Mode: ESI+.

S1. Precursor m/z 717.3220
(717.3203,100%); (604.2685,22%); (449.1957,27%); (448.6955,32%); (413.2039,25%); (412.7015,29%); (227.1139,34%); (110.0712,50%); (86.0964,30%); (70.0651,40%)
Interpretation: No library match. Formula: undetermined. Fragments with one fitting formula: 110.0712 C5H8N3+, 86.0964 C5H12N+, 70.0651 C4H8N+.

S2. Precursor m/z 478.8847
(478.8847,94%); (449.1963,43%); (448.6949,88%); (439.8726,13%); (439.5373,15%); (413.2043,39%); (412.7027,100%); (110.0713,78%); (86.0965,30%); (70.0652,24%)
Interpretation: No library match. Formula: undetermined. Fragments with one fitting formula: 110.0713 C5H8N3+, 86.0965 C5H12N+, 70.0652 C4H8N+.

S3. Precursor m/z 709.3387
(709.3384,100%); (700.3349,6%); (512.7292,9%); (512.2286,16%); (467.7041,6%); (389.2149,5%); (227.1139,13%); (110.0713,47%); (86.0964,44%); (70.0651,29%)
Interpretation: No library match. Formula: undetermined. Fragments with one fitting formula: 110.0713 C5H8N3+, 86.0964 C5H12N+, 70.0651 C4H8N+.

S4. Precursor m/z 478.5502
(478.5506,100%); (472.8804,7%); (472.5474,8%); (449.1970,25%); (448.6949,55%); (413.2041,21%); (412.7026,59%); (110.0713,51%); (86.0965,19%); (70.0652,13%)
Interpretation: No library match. Formula: undetermined. Fragments with one fitting formula: 110.0713 C5H8N3+, 86.0965 C5H12N+, 70.0652 C4H8N+.

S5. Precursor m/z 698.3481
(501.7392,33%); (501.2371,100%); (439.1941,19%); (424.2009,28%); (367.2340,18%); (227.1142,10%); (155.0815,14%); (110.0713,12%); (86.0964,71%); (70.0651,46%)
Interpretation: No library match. Formula: undetermined. Fragments with one fitting formula: 155.0815 C7H11N2O2+, 110.0713 C5H8N3+, 86.0964 C5H12N+, 70.0651 C4H8N+.

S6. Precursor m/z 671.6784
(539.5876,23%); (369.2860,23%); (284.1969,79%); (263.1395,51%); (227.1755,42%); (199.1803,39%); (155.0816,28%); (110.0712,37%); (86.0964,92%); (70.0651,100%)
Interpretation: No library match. Formula: undetermined. Fragments with one fitting formula: 155.0816 C7H11N2O2+, 110.0712 C5H8N3+, 86.0964 C5H12N+, 70.0651 C4H8N+.

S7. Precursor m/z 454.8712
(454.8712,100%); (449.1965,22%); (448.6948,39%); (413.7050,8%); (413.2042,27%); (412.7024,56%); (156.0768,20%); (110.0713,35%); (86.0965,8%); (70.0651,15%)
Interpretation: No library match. Formula: undetermined. Fragments with one fitting formula: 156.0768 C6H10N3O2+, 110.0713 C5H8N3+, 86.0965 C5H12N+, 70.0651 C4H8N+.

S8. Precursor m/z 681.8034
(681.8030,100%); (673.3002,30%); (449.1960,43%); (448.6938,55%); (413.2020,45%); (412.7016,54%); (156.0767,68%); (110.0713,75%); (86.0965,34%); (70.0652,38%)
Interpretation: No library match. Formula: undetermined. Fragments with one fitting formula: 156.0767 C6H10N3O2+, 110.0713 C5H8N3+, 86.0965 C5H12N+, 70.0652 C4H8N+.
